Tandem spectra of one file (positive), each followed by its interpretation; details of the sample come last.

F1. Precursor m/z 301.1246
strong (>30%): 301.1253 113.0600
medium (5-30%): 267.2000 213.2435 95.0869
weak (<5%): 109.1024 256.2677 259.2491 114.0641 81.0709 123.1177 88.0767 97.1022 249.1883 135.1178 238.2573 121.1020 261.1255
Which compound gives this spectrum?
Low-mass fragments fit 113.0600 C6H9O2+. Tentative formulas, best first: C18H21O2S+ 0.19. tR 2.9 min.

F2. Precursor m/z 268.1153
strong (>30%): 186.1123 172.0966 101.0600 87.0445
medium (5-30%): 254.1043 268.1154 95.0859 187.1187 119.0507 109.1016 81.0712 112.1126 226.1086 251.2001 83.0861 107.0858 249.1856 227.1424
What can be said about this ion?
Low-mass fragments fit 172.0966 C8H14NO3+, 112.1126 C7H14N+, 109.1016 C8H13+, 107.0858 C8H11+, 101.0600 C5H9O2+, 95.0859 C7H11+, 87.0445 C4H7O2+, 83.0861 C6H11+. tR 2.9 min.

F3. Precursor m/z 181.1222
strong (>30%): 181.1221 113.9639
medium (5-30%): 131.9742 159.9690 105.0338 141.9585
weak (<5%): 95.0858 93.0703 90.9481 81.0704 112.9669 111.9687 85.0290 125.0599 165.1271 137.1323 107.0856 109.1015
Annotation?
The ion is C11H17O2+. A better scan would help confirm this. tR 2.9 min.

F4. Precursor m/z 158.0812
strong (>30%): 158.0810 [precursor] 86.0605 [C4H8NO+ loss of C3H4O2]
medium (5-30%): 125.0025 112.0758 [C6H10NO+ loss of CH2O2] 87.0445 [C4H7O2+ loss of C3H5NO] 131.9742 90.9770
weak (<5%): 102.0916 [C5H12NO+ loss of C2O2] 146.9612 97.0080 128.9523 113.9639 106.9921 135.9455 153.9556 117.9608 90.9490 87.0647
Identity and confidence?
Best ion formula, uncertain: C7H12NO3+. May be an in-source fragment. tR 2.9 min.

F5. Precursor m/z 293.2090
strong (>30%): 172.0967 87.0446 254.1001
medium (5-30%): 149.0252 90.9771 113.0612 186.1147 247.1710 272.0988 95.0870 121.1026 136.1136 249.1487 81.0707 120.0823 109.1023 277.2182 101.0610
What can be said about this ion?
Low-mass fragments fit 87.0446 C4H7O2+. tR 2.9 min.

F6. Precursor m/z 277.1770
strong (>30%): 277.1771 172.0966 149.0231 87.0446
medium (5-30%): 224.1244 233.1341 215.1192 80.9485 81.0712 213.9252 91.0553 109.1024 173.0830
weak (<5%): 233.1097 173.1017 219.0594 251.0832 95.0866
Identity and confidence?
Low-mass fragments fit 172.0966 C8H14NO3+, 87.0446 C4H7O2+. tR 3.0 min.

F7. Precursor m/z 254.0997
strong (>30%): 172.0967 [C8H14NO3+ loss of C2H3NaO2] 87.0445 [C4H7O2+ loss of C6H10NNaO3]
medium (5-30%): 254.0994 [precursor] 173.1001 186.1123 [C9H16NO3+ loss of CHNaO2] 194.0786 [C8H13NNaO3+ loss of C2H4O2] 101.0600 [C5H9O2+ loss of C5H8NNaO3]
weak (<5%): 88.0478 86.0606 95.0858 237.1846
Best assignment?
Tentatively 2-[acetyl(2-acetyloxyethyl)amino]ethyl acetate, CC(=O)OCCN(CCOC(C)=O)C(C)=O (C10H17NO5, [M+Na]+). tR 3.0 min.
Candidates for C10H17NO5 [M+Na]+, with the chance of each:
- 2-[acetyl(2-acetyloxyethyl)amino]ethyl acetate, CC(=O)OCCN(CCOC(C)=O)C(C)=O (64%)
- none of these (36%)

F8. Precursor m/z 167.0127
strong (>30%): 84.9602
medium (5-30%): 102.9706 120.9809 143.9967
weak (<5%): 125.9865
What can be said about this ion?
Reads as inorganic or metal-containing ion. tR 3.0 min.

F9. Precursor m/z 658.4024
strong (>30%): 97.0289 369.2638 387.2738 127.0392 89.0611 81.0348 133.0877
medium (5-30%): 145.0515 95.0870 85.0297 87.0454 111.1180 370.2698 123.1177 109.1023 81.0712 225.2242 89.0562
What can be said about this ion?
Best ion formula, uncertain: C30H60NO14+. A better scan would help confirm this. tR 3.0 min.

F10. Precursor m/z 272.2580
strong (>30%): 226.2525 [C15H32N+ loss of CH2O2]
medium (5-30%): 227.2559 272.2578 [precursor]
weak (<5%): 83.0860 97.1015
Best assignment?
[M+H]+ of C16H33NO2; a weak lead is 2-aminohexadecanoic acid, CCCCCCCCCCCCCCC(N)C(=O)O or something close to it. Likely class: Carboxylic acids and derivatives. tR 3.0 min.
Candidates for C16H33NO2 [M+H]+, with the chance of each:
- 2-aminohexadecanoic acid, CCCCCCCCCCCCCCC(N)C(=O)O (53%)
- none of these (47%)

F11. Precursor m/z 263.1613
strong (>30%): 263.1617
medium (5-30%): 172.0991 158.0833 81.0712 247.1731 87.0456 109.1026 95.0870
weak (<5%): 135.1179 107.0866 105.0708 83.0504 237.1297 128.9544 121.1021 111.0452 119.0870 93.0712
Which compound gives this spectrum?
Best ion formula, uncertain: C14H24NaO3+. The call may need more than this one scan. tR 3.0 min.

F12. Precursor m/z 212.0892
strong (>30%): 130.0863 [C6H12NO2+ loss of C2H3NaO2]
medium (5-30%): 212.0891 [precursor] 95.0859 [C7H11+ loss of CH4NNaO4] 131.0900 81.0704 [C6H9+ loss of C2H6NNaO4] 86.0969 [C5H12N+ loss of C3H3NaO4]
weak (<5%): 109.1014 [C8H13+ loss of H2NNaO4] 88.0763 [C4H10NO+ loss of C4H5NaO3] 177.1634 121.1013 83.0861 [C6H11+ loss of C2H4NNaO4] 135.1168 107.0857 123.1170 97.1018 139.1114 91.0547 86.0604
What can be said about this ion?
Likely formula C8H15NO4 ([M+Na]+, ion C8H15NNaO4+). Likely class: Carboxylic acids and derivatives. tR 3.0 min.
Candidates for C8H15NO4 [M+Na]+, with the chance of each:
- CC(=O)OCCN(CCO)C(C)=O (in silico) (15%)
- none of these (85%)

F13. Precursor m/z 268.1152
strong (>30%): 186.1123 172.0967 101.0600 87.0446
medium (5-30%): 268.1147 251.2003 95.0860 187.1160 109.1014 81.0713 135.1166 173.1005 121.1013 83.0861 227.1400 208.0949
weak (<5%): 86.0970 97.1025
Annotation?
Low-mass fragments fit 172.0967 C8H14NO3+, 109.1014 C8H13+, 101.0600 C5H9O2+, 95.0860 C7H11+, 87.0446 C4H7O2+, 83.0861 C6H11+. Tentative formulas, best first: C11H17F3NO3+ 0.15. tR 3.0 min.

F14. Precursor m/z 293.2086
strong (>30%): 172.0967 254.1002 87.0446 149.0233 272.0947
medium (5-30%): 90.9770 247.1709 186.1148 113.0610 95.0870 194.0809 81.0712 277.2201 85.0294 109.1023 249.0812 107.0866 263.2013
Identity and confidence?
Low-mass fragments fit 87.0446 C4H7O2+. tR 3.0 min.

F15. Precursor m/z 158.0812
strong (>30%): 158.0811 [precursor] 86.0605 [C4H8NO+ loss of C3H4O2]
medium (5-30%): 125.0027 87.0445 [C4H7O2+ loss of C3H5NO] 112.0759 [C6H10NO+ loss of CH2O2] 90.9771 131.9742
weak (<5%): 128.9510 113.9638 102.0927 97.0079 146.9632 106.9922 153.9557 117.9598 87.0649 135.9470 105.0349
What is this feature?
Best ion formula, uncertain: C7H12NO3+. The call may need more than this one scan. tR 3.1 min.

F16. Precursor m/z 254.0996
strong (>30%): 172.0966 [C8H14NO3+ loss of C2H3NaO2] 87.0445 [C4H7O2+ loss of C6H10NNaO3]
medium (5-30%): 254.0995 [precursor] 173.1002 186.1124 [C9H16NO3+ loss of CHNaO2] 194.0786 [C8H13NNaO3+ loss of C2H4O2] 101.0600 [C5H9O2+ loss of C5H8NNaO3]
weak (<5%): 237.1849 95.0859 109.1015 88.0478 81.0704 86.0606 121.1014 135.1167
Which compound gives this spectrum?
Tentatively 2-[acetyl(2-acetyloxyethyl)amino]ethyl acetate, CC(=O)OCCN(CCOC(C)=O)C(C)=O (C10H17NO5, [M+Na]+). Likely class: Carboxylic acids and derivatives. tR 3.1 min.
Candidates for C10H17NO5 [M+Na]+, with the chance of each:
- 2-[acetyl(2-acetyloxyethyl)amino]ethyl acetate, CC(=O)OCCN(CCOC(C)=O)C(C)=O (64%)
- none of these (36%)

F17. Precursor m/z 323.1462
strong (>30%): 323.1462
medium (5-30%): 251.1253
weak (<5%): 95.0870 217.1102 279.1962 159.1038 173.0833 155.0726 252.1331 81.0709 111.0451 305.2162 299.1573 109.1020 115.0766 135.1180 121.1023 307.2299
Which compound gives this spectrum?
Best ion formula, uncertain: C15H24NaO6+. A better scan would help confirm this. tR 3.1 min.

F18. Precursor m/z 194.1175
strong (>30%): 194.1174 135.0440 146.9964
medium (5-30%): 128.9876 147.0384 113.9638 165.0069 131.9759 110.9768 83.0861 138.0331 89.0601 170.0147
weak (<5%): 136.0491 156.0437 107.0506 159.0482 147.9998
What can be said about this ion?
The ion is C11H16NO2+. tR 3.1 min.

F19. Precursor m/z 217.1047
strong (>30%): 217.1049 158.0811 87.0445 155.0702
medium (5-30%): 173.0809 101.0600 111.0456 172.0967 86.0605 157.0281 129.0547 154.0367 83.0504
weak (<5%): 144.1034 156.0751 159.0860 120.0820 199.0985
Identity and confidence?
Low-mass fragments fit 173.0809 C8H13O4+, 172.0967 C8H14NO3+, 158.0811 C7H12NO3+, 86.0605 C4H8NO+. tR 3.1 min.

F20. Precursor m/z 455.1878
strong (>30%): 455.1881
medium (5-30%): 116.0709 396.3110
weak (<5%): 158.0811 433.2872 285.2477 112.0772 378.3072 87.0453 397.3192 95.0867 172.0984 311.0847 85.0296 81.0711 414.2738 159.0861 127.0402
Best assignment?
Best ion formula, uncertain: C20H32NaO10+. This ion alone may not settle the call. tR 3.1 min.

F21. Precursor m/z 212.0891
strong (>30%): 130.0863 [C6H12NO2+ loss of C2H3NaO2]
medium (5-30%): 212.0892 [precursor] 95.0859 [C7H11+ loss of CH4NNaO4] 81.0704 [C6H9+ loss of C2H6NNaO4] 85.0652 [C5H9O+ loss of C3H6NNaO3] 131.0899 147.0384 86.0969 [C5H12N+ loss of C3H3NaO4] 177.1635 88.0761 [C4H10NO+ loss of C4H5NaO3] 123.1169 109.1013 [C8H13+ loss of H2NNaO4] 83.0860 [C6H11+ loss of C2H4NNaO4] 107.0859 [C8H11+ loss of H4NNaO4] 121.1013
weak (<5%): 135.1168 195.1742 105.0339
What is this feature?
Likely formula C8H15NO4 ([M+Na]+, ion C8H15NNaO4+). tR 3.1 min.
Candidates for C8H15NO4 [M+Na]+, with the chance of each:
- CC(=O)OCCN(CCO)C(C)=O (in silico) (15%)
- none of these (85%)

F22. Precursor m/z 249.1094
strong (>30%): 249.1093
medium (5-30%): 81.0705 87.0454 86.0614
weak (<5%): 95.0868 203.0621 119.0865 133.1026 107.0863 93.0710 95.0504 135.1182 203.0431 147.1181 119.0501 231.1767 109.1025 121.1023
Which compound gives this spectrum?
The ion is C12H18NaO4+. This ion alone may not settle the call. tR 3.2 min.

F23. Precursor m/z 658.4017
strong (>30%): 299.2578 [C18H35O3+] 163.0600 [C6H11O5+] 145.0495 [C6H9O4+] 85.0289 [C4H5O2+] 300.2660
medium (5-30%): 127.0388 [C6H7O3+] 89.0612 317.2693 [C18H37O4+] 95.0870 111.1181 97.1028 369.2693 387.2801 109.1028 123.1185 87.0454 97.0299 133.0874
What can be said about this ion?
Best ion formula, uncertain: C30H60NO14+. tR 3.2 min.

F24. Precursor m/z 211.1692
strong (>30%): 130.0862
medium (5-30%): 109.1014 [C8H13+ loss of C5H10O2] 193.1585 [C13H21O+ loss of H2O] 165.1635 [C12H21+ loss of CH2O2] 95.0859 [C7H11+ loss of C6H12O2] 123.1169 [C9H15+ loss of C4H8O2] 81.0704 [C6H9+ loss of C7H14O2] 211.1692 [precursor] 83.0860 [C6H11+ loss of C7H12O2] 97.1015 [C7H13+ loss of C6H10O2] 123.0805 [C8H11O+ loss of C5H12O] 86.0969 85.0653 [C5H9O+ loss of C8H14O] 135.1167 [C10H15+ loss of C3H8O2] 121.1013 [C9H13+ loss of C4H10O2] 131.0900
weak (<5%): 137.0961 [C9H13O+ loss of C4H10O] 151.1478 [C11H19+ loss of C2H4O2]
Annotation?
Likely formula C13H22O2 ([M+H]+, ion C13H23O2+). tR 3.2 min.

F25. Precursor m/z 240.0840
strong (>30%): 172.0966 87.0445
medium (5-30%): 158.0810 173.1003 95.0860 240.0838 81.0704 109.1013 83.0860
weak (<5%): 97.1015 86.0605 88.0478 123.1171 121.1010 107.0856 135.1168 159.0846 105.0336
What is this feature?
Low-mass fragments fit 172.0966 C8H14NO3+, 158.0810 C7H12NO3+, 87.0445 C4H7O2+, 83.0860 C6H11+, 81.0704 C6H9+. Tentative formulas, best first: C9H15NNaO5+ 0.20. tR 3.2 min.

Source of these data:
Source: Rothia sp.
MS platform: Q-Exactive
Preparation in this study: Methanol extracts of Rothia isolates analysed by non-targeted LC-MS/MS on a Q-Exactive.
Sample: strain: isolate 32; extract: methanol
Data set: Rothia Isolates
Repository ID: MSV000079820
